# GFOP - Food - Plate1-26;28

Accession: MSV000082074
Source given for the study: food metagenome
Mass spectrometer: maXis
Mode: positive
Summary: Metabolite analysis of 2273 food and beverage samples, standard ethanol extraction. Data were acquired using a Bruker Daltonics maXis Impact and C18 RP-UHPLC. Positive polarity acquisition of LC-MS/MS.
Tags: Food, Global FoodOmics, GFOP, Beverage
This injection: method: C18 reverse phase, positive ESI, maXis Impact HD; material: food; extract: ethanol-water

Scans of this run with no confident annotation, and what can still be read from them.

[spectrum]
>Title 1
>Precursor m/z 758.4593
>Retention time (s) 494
• 617.4436; 100 C37H61O7+
• 585.4162; 94
• 249.1486; 90 C15H21O3+
• 618.4472; 49
• 586.4186; 36
• 267.1587; 35
• 250.1531; 20
• 137.0607; 20 C8H9O2+
• 184.0771; 13 C12H10NO+
• 221.1553; 11 C14H21O2+
• 619.4537; 10 C37H64O5P+
• 323.1877; 8 C18H27O5+
• 306.2818; 6 C20H36NO+
• 587.4256; 6 C36H60O4P+
• 203.1449; 6 C14H19O+
• 268.1642; 5
• 337.2689; 5
• 758.4615; 5 C39H69NO11P+ (precursor)
• 726.4336; 5 C38H65NO10P+ (CH4O lost)
• 727.4367; 4
• 281.1751; 4 C16H25O4+
• 231.1374; 4
Result: Tentative composition C39H69NO11P+. (p = 0.74)

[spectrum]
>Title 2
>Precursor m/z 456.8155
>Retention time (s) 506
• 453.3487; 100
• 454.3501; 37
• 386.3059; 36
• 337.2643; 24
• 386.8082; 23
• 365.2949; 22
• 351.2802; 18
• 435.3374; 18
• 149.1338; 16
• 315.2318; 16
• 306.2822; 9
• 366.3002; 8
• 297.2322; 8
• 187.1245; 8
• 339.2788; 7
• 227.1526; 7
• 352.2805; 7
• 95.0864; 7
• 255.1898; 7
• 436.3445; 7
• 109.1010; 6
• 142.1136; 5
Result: Small ions: 149.1338 C11H17+, 109.1010 C8H13+, 95.0864 C7H11+.

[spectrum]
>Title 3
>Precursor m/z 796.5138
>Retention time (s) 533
• 655.4941; 100
• 319.2278; 53 C20H31O3+
• 656.4971; 48
• 796.5178; 20 C43H75NO10P+ (precursor)
• 320.2298; 18
• 657.5003; 11
• 184.0744; 9 C5H15NO4P+
• 277.2209; 9
• 291.2301; 6
• 637.4824; 5
• 306.2793; 5 C20H36NO+
• 638.4858; 4
• 393.2732; 4
• 753.4684; 3
• 673.5051; 3
Result: Composition C43H75NO10P+; not identified further. Class: Glycerophospholipids. (p = 0.95)

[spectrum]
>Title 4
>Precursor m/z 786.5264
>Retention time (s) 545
• 184.0742; 100 C5H15NO4P+
• 645.5099; 81 C40H69O6+
• 646.5121; 38
• 647.5120; 10
• 185.0774; 7
• 786.5291; 6 C42H77NO10P+ (precursor)
• 306.2797; 5 C20H36NO+
• 383.2831; 4
• 598.4901; 3
• 642.5103; 3
• 547.4348; 3
Result: Tentative composition C42H77NO10P+. Class: Glycerophospholipids. (p = 0.79)

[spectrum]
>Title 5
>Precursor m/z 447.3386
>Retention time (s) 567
• 144.0821; 100 C10H10N+
• 316.2638; 58 C21H34NO+
• 447.3361; 29 C30H43N2O+ (precursor)
• 145.0857; 16
• 317.2678; 7
• 351.2811; 7 C24H35N2+ (C6H8O lost)
• 282.2819; 7 C18H36NO+
• 305.2688; 6
• 374.3158; 5
Result: Ion C30H43N2O+, likely [M+H]+ of C30H42N2O; structure open. Class: Indoles and derivatives. (p = 0.86)

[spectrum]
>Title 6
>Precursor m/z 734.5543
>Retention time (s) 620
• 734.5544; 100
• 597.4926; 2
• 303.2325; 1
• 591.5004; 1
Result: Probably HexCer 35:2;O2, C41H77NO8, as [M+Na]+. Another ion of the same compound would help confirm this. (p = 0.86)

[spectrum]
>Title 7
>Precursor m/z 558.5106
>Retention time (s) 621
• 282.2803; 100 C18H36NO+
• 540.5001; 52 C33H66NO4+ (H2O lost)
• 264.2697; 47 C18H34N+
• 300.2909; 33 C18H38NO2+
• 541.5020; 29
• 283.2839; 25
• 265.2630; 17
• 522.4958; 16
• 109.1007; 10
• 279.2330; 10 C18H31O2+
• 268.2641; 9 C17H34NO+
• 523.4960; 9
• 542.5077; 9
• 301.2933; 8
• 270.2795; 8 C17H36NO+
• 252.2734; 8
• 258.2406; 8
• 522.4604; 7
• 177.1288; 7 C12H17O+
• 318.3017; 6 C18H40NO3+
• 195.1356; 6
• 93.0707; 6 C7H9+
Result: Probably Cer 33:0;O4, C33H67NO5, as [M+H]+. (p = 0.83)

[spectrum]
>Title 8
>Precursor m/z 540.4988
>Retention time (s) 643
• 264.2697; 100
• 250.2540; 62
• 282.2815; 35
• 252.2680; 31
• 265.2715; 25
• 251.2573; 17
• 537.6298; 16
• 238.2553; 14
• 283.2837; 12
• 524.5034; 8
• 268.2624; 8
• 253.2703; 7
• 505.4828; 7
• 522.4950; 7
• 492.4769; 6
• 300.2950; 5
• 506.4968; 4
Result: Candidate ion formulas, none certain: C33H66NO4+ (score 0.62, explains 47%). Assuming C33H66NO4+: fragments: 282.2815 C18H36NO+, 264.2697 C18H34N+, 250.2540 C17H32N+, 238.2553 C16H32N+.

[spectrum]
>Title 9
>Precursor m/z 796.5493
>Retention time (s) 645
• 599.5045; 100
• 600.5092; 47
• 601.5110; 13
• 637.4828; 9
• 263.2386; 6 C18H31O+
• 184.0757; 5 C12H10NO+
• 123.1158; 4
• 357.2484; 4
• 362.3095; 4
• 638.4952; 4
• 671.6022; 4
• 175.1500; 4
• 657.5118; 3
• 639.4872; 3
• 100.0764; 3
• 190.9068; 3
• 319.2312; 3
Result: Tentative composition C42H80NNaO9P+. Another ion of the same compound would help confirm this. (p = 0.51)

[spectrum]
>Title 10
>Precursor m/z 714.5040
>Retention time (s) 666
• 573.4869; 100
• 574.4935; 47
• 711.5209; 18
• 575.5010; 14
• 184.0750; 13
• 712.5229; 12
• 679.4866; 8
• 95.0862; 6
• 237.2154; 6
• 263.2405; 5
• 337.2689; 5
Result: Composition C39H73NO8P+; not identified further. A better scan would help confirm this.

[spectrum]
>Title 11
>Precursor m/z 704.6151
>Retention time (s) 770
• 704.6192; 100 C42H83NNaO5+ (precursor)
• 561.4900; 49 C34H66NaO4+
• 562.4930; 21
• 337.2767; 4 C21H37O3+
Result: Tentatively the lipid Cer 42:1;O4 (C42H83NO5, [M+Na]+). Another ion of the same compound would help confirm this. (p = 0.50)
